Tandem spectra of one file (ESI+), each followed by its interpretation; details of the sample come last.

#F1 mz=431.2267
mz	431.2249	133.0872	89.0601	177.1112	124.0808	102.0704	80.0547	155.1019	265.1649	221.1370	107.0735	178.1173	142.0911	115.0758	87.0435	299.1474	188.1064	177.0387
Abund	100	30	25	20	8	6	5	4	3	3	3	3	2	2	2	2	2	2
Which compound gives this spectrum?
Fragments with one fitting formula: 115.0758 C6H11O2+, 89.0601 C4H9O2+, 87.0435 C4H7O2+. Commonly read as 89.0601 (polyethylene glycol unit), though other structures fit. RT = 229 s

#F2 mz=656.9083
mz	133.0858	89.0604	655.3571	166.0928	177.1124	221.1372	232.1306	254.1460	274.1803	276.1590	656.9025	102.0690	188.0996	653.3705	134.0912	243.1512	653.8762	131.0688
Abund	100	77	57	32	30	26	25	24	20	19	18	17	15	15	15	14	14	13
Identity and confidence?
Fragments with one fitting formula: 89.0604 C4H9O2+. Commonly read as 89.0604 (polyethylene glycol unit), though other structures fit. RT = 230 s

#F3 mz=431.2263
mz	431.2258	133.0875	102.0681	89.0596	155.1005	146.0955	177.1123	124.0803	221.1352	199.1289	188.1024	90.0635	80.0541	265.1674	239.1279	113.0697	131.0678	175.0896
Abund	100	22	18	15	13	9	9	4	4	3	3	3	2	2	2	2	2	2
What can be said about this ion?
Fragments with one fitting formula: 146.0955 C10H12N+, 89.0596 C4H9O2+. Commonly read as 89.0596 (polyethylene glycol unit), though other structures fit. RT = 230 s

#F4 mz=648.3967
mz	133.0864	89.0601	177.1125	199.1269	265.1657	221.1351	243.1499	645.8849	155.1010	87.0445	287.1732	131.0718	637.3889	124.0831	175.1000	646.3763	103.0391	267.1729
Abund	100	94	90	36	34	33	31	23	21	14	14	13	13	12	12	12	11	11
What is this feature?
Tentative composition C32H58NO12+. This scan alone may not settle the call. RT = 231 s.
Assigned peaks: 87.0445 C4H7O2+; 89.0601 C4H9O2+; 103.0391 C4H7O3+; 131.0718 C9H9N+•; 265.1657 C12H25O6+

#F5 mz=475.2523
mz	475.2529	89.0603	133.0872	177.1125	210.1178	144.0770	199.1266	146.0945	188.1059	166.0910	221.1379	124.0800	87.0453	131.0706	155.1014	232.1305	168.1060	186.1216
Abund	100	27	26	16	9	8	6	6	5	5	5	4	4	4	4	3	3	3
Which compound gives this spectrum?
Tentative composition C21H40NaO10+. This ion alone may not settle the call. RT = 233 s

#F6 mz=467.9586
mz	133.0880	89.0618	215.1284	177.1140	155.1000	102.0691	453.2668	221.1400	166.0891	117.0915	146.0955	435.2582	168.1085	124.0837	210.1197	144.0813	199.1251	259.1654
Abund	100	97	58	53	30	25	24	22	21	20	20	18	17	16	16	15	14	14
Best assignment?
Fragments with one fitting formula: 146.0955 C10H12N+, 144.0813 C10H10N+, 117.0915 C6H13O2+. RT = 234 s

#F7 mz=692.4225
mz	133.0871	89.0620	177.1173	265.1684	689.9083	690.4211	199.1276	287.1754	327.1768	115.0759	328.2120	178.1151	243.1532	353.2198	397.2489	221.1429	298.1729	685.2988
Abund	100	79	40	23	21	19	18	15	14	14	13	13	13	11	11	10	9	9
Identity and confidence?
Tentative composition C34H62NO13+. This scan alone may not settle the call. RT = 234 s

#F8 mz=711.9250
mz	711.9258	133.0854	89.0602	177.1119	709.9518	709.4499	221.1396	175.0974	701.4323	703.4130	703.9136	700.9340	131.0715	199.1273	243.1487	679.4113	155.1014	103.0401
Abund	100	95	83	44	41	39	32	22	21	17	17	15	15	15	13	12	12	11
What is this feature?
Fragments with one fitting formula: 89.0602 C4H9O2+. Commonly read as 89.0602 (polyethylene glycol unit), though other structures fit. RT = 234 s

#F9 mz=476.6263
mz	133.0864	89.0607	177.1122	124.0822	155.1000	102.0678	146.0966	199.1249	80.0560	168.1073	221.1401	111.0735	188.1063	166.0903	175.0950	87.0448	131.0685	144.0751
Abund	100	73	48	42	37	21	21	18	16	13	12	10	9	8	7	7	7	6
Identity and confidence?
Fragments with one fitting formula: 146.0966 C10H12N+, 87.0448 C4H7O2+. RT = 234 s

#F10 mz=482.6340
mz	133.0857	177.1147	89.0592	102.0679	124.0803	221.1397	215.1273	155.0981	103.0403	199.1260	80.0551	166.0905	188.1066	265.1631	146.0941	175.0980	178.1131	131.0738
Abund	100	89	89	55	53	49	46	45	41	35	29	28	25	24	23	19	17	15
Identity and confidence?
Fragments with one fitting formula: 89.0592 C4H9O2+. Commonly read as 89.0592 (polyethylene glycol unit), though other structures fit. RT = 235 s

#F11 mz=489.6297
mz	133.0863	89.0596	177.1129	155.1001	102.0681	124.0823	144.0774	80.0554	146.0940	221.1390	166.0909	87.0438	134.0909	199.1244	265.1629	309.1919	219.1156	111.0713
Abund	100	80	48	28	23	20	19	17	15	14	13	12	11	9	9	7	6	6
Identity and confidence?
Fragments with one fitting formula: 89.0596 C4H9O2+, 87.0438 C4H7O2+. Commonly read as 89.0596 (polyethylene glycol unit), though other structures fit. RT = 236 s

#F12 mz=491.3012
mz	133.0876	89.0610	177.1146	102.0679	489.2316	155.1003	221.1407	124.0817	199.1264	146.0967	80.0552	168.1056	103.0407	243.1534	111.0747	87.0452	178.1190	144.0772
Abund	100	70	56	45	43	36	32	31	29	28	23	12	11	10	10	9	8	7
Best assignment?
Tentative composition C28H43O7+. This scan alone may not settle the call. Much of the strong signal is not assigned to this ion. RT = 236 s

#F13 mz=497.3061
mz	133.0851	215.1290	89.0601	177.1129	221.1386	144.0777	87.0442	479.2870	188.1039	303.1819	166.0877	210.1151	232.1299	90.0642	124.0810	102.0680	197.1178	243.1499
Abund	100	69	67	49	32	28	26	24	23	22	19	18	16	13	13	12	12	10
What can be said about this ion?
Fragments with one fitting formula: 89.0601 C4H9O2+, 87.0442 C4H7O2+. Commonly read as 89.0601 (polyethylene glycol unit), though other structures fit. RT = 236 s

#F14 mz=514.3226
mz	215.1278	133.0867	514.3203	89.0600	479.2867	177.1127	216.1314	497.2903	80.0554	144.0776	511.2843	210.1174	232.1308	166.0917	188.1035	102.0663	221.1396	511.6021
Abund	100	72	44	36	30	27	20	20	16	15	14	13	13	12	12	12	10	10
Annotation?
Likely formula C23H44O11 ([M+NH4]+, ion C23H48NO11+). RT = 236 s.
Assigned peaks: 89.0600 C4H9O2+; 215.1278 C11H19O4+; 221.1396 C13H19NO2+•; 479.2867 C23H43O10+ (loss of H2O + NH3); 514.3203 C23H48NO11+ precursor
Candidates for C23H44O11 [M+NH4]+, with the chance of each: O=C(O)CCCCCCCC(=O)OCCOCCOCCOCCOCCOCCOCCO (in silico), p=0.18; not listed, p=0.82

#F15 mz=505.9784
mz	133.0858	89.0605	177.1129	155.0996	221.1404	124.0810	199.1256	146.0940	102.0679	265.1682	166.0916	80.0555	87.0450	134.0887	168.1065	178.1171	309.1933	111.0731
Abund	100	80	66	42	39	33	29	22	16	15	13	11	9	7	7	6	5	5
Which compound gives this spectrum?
Fragments with one fitting formula: 89.0605 C4H9O2+. Commonly read as 89.0605 (polyethylene glycol unit), though other structures fit. RT = 238 s

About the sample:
Organism or sample type: Homo sapiens
Instrument: maXis
Study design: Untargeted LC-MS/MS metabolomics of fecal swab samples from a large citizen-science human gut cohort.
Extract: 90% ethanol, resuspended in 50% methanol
Material: feces
Clinical group: unhealthy (not otherwise specified)
Project: AmericanGut3K dataset
Keywords: Fecal
